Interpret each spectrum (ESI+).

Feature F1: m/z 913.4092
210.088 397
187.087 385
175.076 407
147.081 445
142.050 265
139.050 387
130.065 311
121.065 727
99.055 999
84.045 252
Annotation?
Best ion formula, uncertain: C46H57N8O12+. Confidence 0.59. Retention 230 s.
Peaks:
210.088 = C9H12N3O3+
187.087 = C11H11N2O+
175.076 = C11H11O2+
147.081 = C10H11O+
142.050 = C6H8NO3+
139.050 = C6H7N2O2+
130.065 = C9H8N+
121.065 = C8H9O+
99.055 = C4H7N2O+
84.045 = C4H6NO+

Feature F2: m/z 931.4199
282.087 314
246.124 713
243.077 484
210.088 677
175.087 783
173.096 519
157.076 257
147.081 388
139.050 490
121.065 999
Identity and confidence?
Best ion formula, uncertain: C46H59N8O13+. Confidence 0.59. Retention 231 s.
Peaks:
282.087 = C15H12N3O3+
246.124 = C13H16N3O2+
243.077 = C13H11N2O3+
210.088 = C9H12N3O3+
175.087 = C10H11N2O+
173.096 = C12H13O+
157.076 = C10H9N2+
147.081 = C10H11O+
139.050 = C6H7N2O2+
121.065 = C8H9O+

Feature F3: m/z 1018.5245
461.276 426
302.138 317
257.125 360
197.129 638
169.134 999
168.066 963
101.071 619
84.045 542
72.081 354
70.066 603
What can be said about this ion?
Low-mass fragments fit 169.134 C9H17N2O+, 168.066 C8H10NO3+, 101.071 C4H9N2O+, 84.045 C4H6NO+, 72.081 C4H10N+, 70.066 C4H8N+. No confident formula. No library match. Retention 231 s.

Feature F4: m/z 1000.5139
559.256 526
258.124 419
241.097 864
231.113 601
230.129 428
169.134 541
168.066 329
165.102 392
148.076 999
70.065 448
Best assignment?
Low-mass fragments fit 169.134 C9H17N2O+, 168.066 C8H10NO3+, 165.102 C9H13N2O+, 70.065 C4H8N+. No confident formula. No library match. Retention 233 s.

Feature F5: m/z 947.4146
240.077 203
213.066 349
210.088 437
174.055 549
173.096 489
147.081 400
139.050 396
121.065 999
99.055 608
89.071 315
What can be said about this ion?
Best ion formula, uncertain: C46H59N8O14+. This scan alone may not settle the call. Confidence 0.81. Retention 233 s.
Peaks:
240.077 = C13H10N3O2+
213.066 = C12H9N2O2+
210.088 = C9H12N3O3+
174.055 = C10H8NO2+
173.096 = C12H13O+
147.081 = C10H11O+
139.050 = C6H7N2O2+
121.065 = C8H9O+
99.055 = C4H7N2O+
89.071 = C3H9N2O+

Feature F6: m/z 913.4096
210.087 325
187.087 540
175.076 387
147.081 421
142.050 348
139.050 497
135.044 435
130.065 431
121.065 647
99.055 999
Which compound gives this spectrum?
Best ion formula, uncertain: C46H57N8O12+. Confidence 0.59. Retention 234 s.
Peaks:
210.087 = C9H12N3O3+
187.087 = C11H11N2O+
175.076 = C11H11O2+
147.081 = C10H11O+
142.050 = C6H8NO3+
139.050 = C6H7N2O2+
135.044 = C8H7O2+
130.065 = C9H8N+
121.065 = C8H9O+
99.055 = C4H7N2O+

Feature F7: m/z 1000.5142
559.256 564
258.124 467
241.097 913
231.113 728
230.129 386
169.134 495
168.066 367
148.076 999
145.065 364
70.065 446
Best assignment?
Low-mass fragments fit 169.134 C9H17N2O+, 168.066 C8H10NO3+, 70.065 C4H8N+. No confident formula. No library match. Retention 238 s.

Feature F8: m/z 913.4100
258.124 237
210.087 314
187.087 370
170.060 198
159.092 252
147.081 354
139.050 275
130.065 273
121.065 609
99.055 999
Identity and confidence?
Best ion formula, uncertain: C46H57N8O12+. Confidence 0.59. Retention 239 s.
Peaks:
258.124 = C14H16N3O2+
210.087 = C9H12N3O3+
187.087 = C11H11N2O+
170.060 = C11H8NO+
159.092 = C10H11N2+
147.081 = C10H11O+
139.050 = C6H7N2O2+
130.065 = C9H8N+
121.065 = C8H9O+
99.055 = C4H7N2O+

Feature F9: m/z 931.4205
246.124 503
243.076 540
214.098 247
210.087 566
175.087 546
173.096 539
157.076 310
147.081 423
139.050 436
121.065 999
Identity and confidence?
Best ion formula, uncertain: C46H59N8O13+. Confidence 0.59. Retention 240 s.
Peaks:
246.124 = C13H16N3O2+
243.076 = C13H11N2O3+
214.098 = C12H12N3O+
210.087 = C9H12N3O3+
175.087 = C10H11N2O+
173.096 = C12H13O+
157.076 = C10H9N2+
147.081 = C10H11O+
139.050 = C6H7N2O2+
121.065 = C8H9O+

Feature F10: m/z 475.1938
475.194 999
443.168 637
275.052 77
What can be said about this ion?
C23H32NaO9+; most likely C23H32O9 as [M+Na]+. No structure assigned. Confidence 0.78. Retention 241 s.
Peaks:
475.194 = C23H32NaO9+ precursor
443.168 = C22H28NaO8+ (CH4O lost)
275.052 = C12H12NaO6+

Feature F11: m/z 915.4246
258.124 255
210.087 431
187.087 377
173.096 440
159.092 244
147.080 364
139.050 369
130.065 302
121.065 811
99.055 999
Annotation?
C46H59N8O12+; most likely C46H58N8O12 as [M+H]+. No structure assigned. Confidence 0.74. Retention 243 s.
Peaks:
258.124 = C14H16N3O2+
210.087 = C9H12N3O3+
187.087 = C11H11N2O+
173.096 = C12H13O+
159.092 = C10H11N2+
147.080 = C10H11O+
139.050 = C6H7N2O2+
130.065 = C9H8N+
121.065 = C8H9O+
99.055 = C4H7N2O+

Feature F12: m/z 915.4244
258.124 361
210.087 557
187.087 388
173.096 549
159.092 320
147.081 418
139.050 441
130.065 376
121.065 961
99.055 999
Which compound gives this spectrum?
C46H59N8O12+; most likely C46H58N8O12 as [M+H]+. No structure assigned. Confidence 0.74. Retention 248 s.
Peaks:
258.124 = C14H16N3O2+
210.087 = C9H12N3O3+
187.087 = C11H11N2O+
173.096 = C12H13O+
159.092 = C10H11N2+
147.081 = C10H11O+
139.050 = C6H7N2O2+
130.065 = C9H8N+
121.065 = C8H9O+
99.055 = C4H7N2O+

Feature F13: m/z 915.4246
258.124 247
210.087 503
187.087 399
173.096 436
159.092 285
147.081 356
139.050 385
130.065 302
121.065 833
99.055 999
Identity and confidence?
C46H59N8O12+; most likely C46H58N8O12 as [M+H]+. No structure assigned. Confidence 0.74. Retention 252 s.
Peaks:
258.124 = C14H16N3O2+
210.087 = C9H12N3O3+
187.087 = C11H11N2O+
173.096 = C12H13O+
159.092 = C10H11N2+
147.081 = C10H11O+
139.050 = C6H7N2O2+
130.065 = C9H8N+
121.065 = C8H9O+
99.055 = C4H7N2O+

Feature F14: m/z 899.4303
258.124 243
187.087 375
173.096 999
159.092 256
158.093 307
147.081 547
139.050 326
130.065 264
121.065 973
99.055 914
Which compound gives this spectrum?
Best ion formula, uncertain: C46H59N8O11+. Confidence 0.56. Retention 255 s.
Peaks:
258.124 = C14H16N3O2+
187.087 = C11H11N2O+
173.096 = C12H13O+
159.092 = C10H11N2+
158.093 = C6H12N3O2+
147.081 = C10H11O+
139.050 = C6H7N2O2+
130.065 = C9H8N+
121.065 = C8H9O+
99.055 = C4H7N2O+

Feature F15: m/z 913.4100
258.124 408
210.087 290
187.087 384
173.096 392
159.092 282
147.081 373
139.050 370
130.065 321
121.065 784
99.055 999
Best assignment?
Best ion formula, uncertain: C46H57N8O12+. Confidence 0.59. Retention 257 s.
Peaks:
258.124 = C14H16N3O2+
210.087 = C9H12N3O3+
187.087 = C11H11N2O+
173.096 = C12H13O+
159.092 = C10H11N2+
147.081 = C10H11O+
139.050 = C6H7N2O2+
130.065 = C9H8N+
121.065 = C8H9O+
99.055 = C4H7N2O+

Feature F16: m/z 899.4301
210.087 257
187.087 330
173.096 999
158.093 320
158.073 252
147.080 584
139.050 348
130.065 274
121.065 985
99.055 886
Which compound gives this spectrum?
Best ion formula, uncertain: C46H59N8O11+. Confidence 0.56. Retention 259 s.
Peaks:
210.087 = C9H12N3O3+
187.087 = C11H11N2O+
173.096 = C12H13O+
158.093 = C6H12N3O2+
158.073 = C11H10O+•
147.080 = C10H11O+
139.050 = C6H7N2O2+
130.065 = C9H8N+
121.065 = C8H9O+
99.055 = C4H7N2O+

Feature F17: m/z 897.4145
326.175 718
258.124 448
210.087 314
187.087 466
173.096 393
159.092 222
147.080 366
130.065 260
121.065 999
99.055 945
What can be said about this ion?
Best ion formula, uncertain: C46H57N8O11+. Confidence 0.59. Retention 262 s.
Peaks:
326.175 = C20H24NO3+
258.124 = C14H16N3O2+
210.087 = C9H12N3O3+
187.087 = C11H11N2O+
173.096 = C12H13O+
159.092 = C10H11N2+
147.080 = C10H11O+
130.065 = C9H8N+
121.065 = C8H9O+
99.055 = C4H7N2O+

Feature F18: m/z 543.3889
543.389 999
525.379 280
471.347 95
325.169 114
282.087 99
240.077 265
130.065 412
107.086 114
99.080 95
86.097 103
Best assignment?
Precursor loses H2O to 525.379. Low-mass fragments fit 130.065 C9H8N+, 107.086 C8H11+, 86.097 C5H12N+. Candidate ion formulas, none certain: C31H51N4O4+ (score 0.25, explains 96%). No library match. Retention 263 s.

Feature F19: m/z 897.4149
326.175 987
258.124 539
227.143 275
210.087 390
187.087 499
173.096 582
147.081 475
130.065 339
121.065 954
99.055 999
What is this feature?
Best ion formula, uncertain: C46H57N8O11+. Confidence 0.59. Retention 273 s.
Peaks:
326.175 = C20H24NO3+
258.124 = C14H16N3O2+
227.143 = C16H19O+
210.087 = C9H12N3O3+
187.087 = C11H11N2O+
173.096 = C12H13O+
147.081 = C10H11O+
130.065 = C9H8N+
121.065 = C8H9O+
99.055 = C4H7N2O+

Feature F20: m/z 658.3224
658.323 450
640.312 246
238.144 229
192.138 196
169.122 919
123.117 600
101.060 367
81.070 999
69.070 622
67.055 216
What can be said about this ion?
Precursor loses H2O to 640.312. Candidate ion formulas, none certain: C35H48NO11+ (score 0.81, explains 97%). Under C35H48NO11+: assigned ions: 640.312 C35H46NO10+, 238.144 C13H20NO3+, 192.138 C12H18NO+, 169.122 C10H17O2+, 123.117 C9H15+, 101.060 C5H9O2+, 81.070 C6H9+, 69.070 C5H9+, 67.055 C5H7+. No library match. Retention 301 s.

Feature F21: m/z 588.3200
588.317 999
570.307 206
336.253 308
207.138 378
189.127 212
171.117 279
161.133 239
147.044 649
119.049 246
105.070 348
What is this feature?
Best ion formula, uncertain: C32H46NO9+. This scan alone may not settle the call. Confidence 0.55. Retention 306 s.
Peaks:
588.317 = C32H46NO9+ precursor
570.307 = C32H44NO8+ (H2O lost)
336.253 = C20H34NO3+
207.138 = C13H19O2+
189.127 = C13H17O+
171.117 = C13H15+
161.133 = C12H17+
147.044 = C9H7O2+
119.049 = C8H7O+
105.070 = C8H9+

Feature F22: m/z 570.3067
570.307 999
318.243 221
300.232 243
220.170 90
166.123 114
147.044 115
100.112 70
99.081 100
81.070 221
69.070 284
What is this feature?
Best ion formula, uncertain: C32H44NO8+. This scan alone may not settle the call. Confidence 0.83. Retention 313 s.
Peaks:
570.307 = C32H44NO8+ precursor
318.243 = C20H32NO2+
300.232 = C20H30NO+
220.170 = C14H22NO+
166.123 = C10H16NO+
147.044 = C9H7O2+
100.112 = C6H14N+
99.081 = C6H11O+
81.070 = C6H9+
69.070 = C5H9+

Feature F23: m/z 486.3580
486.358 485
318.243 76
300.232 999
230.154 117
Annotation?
Ion formula C30H48NO4+; adduct and structure open. This scan alone may not settle the call. Confidence 0.97. Retention 334 s.
Peaks:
486.358 = C30H48NO4+ precursor
318.243 = C20H32NO2+
300.232 = C20H30NO+
230.154 = C15H20NO+

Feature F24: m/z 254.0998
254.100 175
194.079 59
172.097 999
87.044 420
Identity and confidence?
[M+Na]+ of C10H17NO5; best candidate, uncertain: 2-[acetyl(2-acetyloxyethyl)amino]ethyl acetate, CC(=O)OCCN(CCOC(C)=O)C(C)=O. Likely class: Carboxylic acids and derivatives. Confidence 0.65. Retention 336 s.
Peaks:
254.100 = C10H17NNaO5+ precursor
194.079 = C8H13NNaO3+ (C2H4O2 lost)
172.097 = C8H14NO3+ (C2H3NaO2 lost)
87.044 = C4H7O2+
Structure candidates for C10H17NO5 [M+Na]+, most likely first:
2-[acetyl(2-acetyloxyethyl)amino]ethyl acetate, CC(=O)OCCN(CCOC(C)=O)C(C)=O (65%)
none of these (35%)

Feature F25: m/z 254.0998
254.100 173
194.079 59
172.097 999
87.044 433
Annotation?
[M+Na]+ of C10H17NO5; best candidate, uncertain: 2-[acetyl(2-acetyloxyethyl)amino]ethyl acetate, CC(=O)OCCN(CCOC(C)=O)C(C)=O. Likely class: Carboxylic acids and derivatives. Confidence 0.65. Retention 341 s.
Peaks:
254.100 = C10H17NNaO5+ precursor
194.079 = C8H13NNaO3+ (C2H4O2 lost)
172.097 = C8H14NO3+ (C2H3NaO2 lost)
87.044 = C4H7O2+
Structure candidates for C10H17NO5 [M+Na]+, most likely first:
2-[acetyl(2-acetyloxyethyl)amino]ethyl acetate, CC(=O)OCCN(CCOC(C)=O)C(C)=O (65%)
none of these (35%)

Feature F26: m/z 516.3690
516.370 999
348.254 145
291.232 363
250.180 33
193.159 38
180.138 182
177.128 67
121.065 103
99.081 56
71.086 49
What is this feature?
Best ion formula, uncertain: C31H50NO5+. This scan alone may not settle the call. Confidence 0.76. Retention 342 s.
Peaks:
516.370 = C31H50NO5+ precursor
348.254 = C21H34NO3+
291.232 = C19H31O2+
250.180 = C15H24NO2+
193.159 = C13H21O+
180.138 = C11H18NO+
177.128 = C12H17O+
121.065 = C8H9O+
99.081 = C6H11O+
71.086 = C5H11+

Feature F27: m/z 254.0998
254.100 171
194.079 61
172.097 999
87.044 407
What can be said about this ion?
[M+Na]+ of C10H17NO5; best candidate, uncertain: 2-[acetyl(2-acetyloxyethyl)amino]ethyl acetate, CC(=O)OCCN(CCOC(C)=O)C(C)=O. Likely class: Carboxylic acids and derivatives. Confidence 0.65. Retention 347 s.
Peaks:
254.100 = C10H17NNaO5+ precursor
194.079 = C8H13NNaO3+ (C2H4O2 lost)
172.097 = C8H14NO3+ (C2H3NaO2 lost)
87.044 = C4H7O2+
Structure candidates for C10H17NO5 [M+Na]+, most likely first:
2-[acetyl(2-acetyloxyethyl)amino]ethyl acetate, CC(=O)OCCN(CCOC(C)=O)C(C)=O (65%)
none of these (35%)

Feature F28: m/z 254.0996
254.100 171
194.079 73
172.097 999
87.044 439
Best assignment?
[M+Na]+ of C10H17NO5; best candidate, uncertain: 2-[acetyl(2-acetyloxyethyl)amino]ethyl acetate, CC(=O)OCCN(CCOC(C)=O)C(C)=O. Likely class: Carboxylic acids and derivatives. Confidence 0.65. Retention 349 s.
Peaks:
254.100 = C10H17NNaO5+ precursor
194.079 = C8H13NNaO3+ (C2H4O2 lost)
172.097 = C8H14NO3+ (C2H3NaO2 lost)
87.044 = C4H7O2+
Structure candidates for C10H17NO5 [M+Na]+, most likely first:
2-[acetyl(2-acetyloxyethyl)amino]ethyl acetate, CC(=O)OCCN(CCOC(C)=O)C(C)=O (65%)
none of these (35%)

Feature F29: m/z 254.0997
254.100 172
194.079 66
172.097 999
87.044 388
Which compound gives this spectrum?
[M+Na]+ of C10H17NO5; best candidate, uncertain: 2-[acetyl(2-acetyloxyethyl)amino]ethyl acetate, CC(=O)OCCN(CCOC(C)=O)C(C)=O. Likely class: Carboxylic acids and derivatives. Confidence 0.65. Retention 353 s.
Peaks:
254.100 = C10H17NNaO5+ precursor
194.079 = C8H13NNaO3+ (C2H4O2 lost)
172.097 = C8H14NO3+ (C2H3NaO2 lost)
87.044 = C4H7O2+
Structure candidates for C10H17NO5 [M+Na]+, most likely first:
2-[acetyl(2-acetyloxyethyl)amino]ethyl acetate, CC(=O)OCCN(CCOC(C)=O)C(C)=O (65%)
none of these (35%)

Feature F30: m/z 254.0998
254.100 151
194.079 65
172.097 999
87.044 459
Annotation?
[M+Na]+ of C10H17NO5; best candidate, uncertain: 2-[acetyl(2-acetyloxyethyl)amino]ethyl acetate, CC(=O)OCCN(CCOC(C)=O)C(C)=O. Likely class: Carboxylic acids and derivatives. Confidence 0.65. Retention 356 s.
Peaks:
254.100 = C10H17NNaO5+ precursor
194.079 = C8H13NNaO3+ (C2H4O2 lost)
172.097 = C8H14NO3+ (C2H3NaO2 lost)
87.044 = C4H7O2+
Structure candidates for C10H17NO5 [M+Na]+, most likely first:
2-[acetyl(2-acetyloxyethyl)amino]ethyl acetate, CC(=O)OCCN(CCOC(C)=O)C(C)=O (65%)
none of these (35%)

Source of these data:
Sample origin: Methylobacter tundripaludum
Acquired on: Q-Exactive
Study design: Non-targeted MS/MS screening of natural products from the methanotroph Methylobacter tundripaludum. Wild type, a knockout mutant and 15N-labelled cultures were analysed, along with chromatographic fractions for structure elucidation.
Preparation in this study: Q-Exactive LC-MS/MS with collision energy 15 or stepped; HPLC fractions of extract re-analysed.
Method: stepped collision energy
Project: Methylobacter Natural Product Discovery
